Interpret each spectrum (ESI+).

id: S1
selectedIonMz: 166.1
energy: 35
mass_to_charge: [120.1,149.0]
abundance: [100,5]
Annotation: Best ion formula, uncertain: C9H12NO2+. This scan alone may not settle the call. RT 14.1 min.

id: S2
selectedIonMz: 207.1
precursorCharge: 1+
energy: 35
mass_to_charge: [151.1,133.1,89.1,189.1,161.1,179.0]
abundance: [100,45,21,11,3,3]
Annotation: Best ion formula, uncertain: C11H15N2O2+. Another ion of the same compound would help confirm this. RT 14.1 min.

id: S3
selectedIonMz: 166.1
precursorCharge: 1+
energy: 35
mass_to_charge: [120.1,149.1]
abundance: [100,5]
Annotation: Best ion formula, uncertain: C9H12NO2+. This scan alone may not settle the call. RT 14.1 min.

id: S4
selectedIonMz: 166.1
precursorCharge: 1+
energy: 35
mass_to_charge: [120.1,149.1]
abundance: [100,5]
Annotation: Best ion formula, uncertain: C9H12NO2+. This scan alone may not settle the call. RT 14.1 min.

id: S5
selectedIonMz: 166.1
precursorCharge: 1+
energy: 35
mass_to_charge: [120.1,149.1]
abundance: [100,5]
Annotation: Composition C9H12NO2+; not identified further. This scan alone may not settle the call. RT 14.2 min.

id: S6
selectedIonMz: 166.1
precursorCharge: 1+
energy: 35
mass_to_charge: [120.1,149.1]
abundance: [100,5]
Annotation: Best ion formula, uncertain: C9H12NO2+. This scan alone may not settle the call. RT 14.2 min.

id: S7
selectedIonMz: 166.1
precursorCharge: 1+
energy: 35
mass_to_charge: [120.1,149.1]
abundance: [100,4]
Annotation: Best ion formula, uncertain: C9H12NO2+. This scan alone may not settle the call. RT 14.2 min.

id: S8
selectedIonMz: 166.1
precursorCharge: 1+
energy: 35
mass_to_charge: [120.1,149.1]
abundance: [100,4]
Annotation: Best ion formula, uncertain: C9H12NO2+. This scan alone may not settle the call. RT 14.2 min.

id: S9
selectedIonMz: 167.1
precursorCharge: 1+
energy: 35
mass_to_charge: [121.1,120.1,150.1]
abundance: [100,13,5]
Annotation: Best ion formula, uncertain: C9H12NO2+. What was isolated is the M+1 isotope of that ion. RT 14.3 min.

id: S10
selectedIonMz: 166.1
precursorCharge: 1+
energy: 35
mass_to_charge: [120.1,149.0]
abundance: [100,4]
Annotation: Composition C9H12NO2+; not identified further. This scan alone may not settle the call. RT 14.3 min.

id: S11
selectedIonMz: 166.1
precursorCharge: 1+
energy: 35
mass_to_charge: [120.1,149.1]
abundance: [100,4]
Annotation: Best ion formula, uncertain: C9H12NO2+. This scan alone may not settle the call. RT 14.3 min.

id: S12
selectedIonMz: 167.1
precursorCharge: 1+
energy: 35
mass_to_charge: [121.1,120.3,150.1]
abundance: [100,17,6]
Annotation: Best ion formula, uncertain: C9H12NO2+. What was isolated is the M+1 isotope of that ion. RT 14.3 min.

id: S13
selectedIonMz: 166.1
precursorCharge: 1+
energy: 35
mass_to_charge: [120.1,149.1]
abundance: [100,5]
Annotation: Best ion formula, uncertain: C9H12NO2+. RT 14.3 min.

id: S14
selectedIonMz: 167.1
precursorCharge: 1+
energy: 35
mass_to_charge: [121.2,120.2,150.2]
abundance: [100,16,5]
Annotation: Best ion formula, uncertain: C9H12NO2+. What was isolated is the M+1 isotope of that ion. RT 14.3 min.

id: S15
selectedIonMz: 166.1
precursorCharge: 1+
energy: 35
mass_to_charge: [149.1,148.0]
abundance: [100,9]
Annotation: Best ion formula, uncertain: C9H12NO2+. RT 14.4 min.

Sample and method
The study covers: Solanum lycopersicum, Solanum peruvianum, Solanum pennellii, Solanum galapagense
Acquired on: LTQ-FT (Thermo Fisher Scientific)
Sample: organism: Solanum lycopersicum; cultivar: Micro-Tom; tissue: fruit
Dataset: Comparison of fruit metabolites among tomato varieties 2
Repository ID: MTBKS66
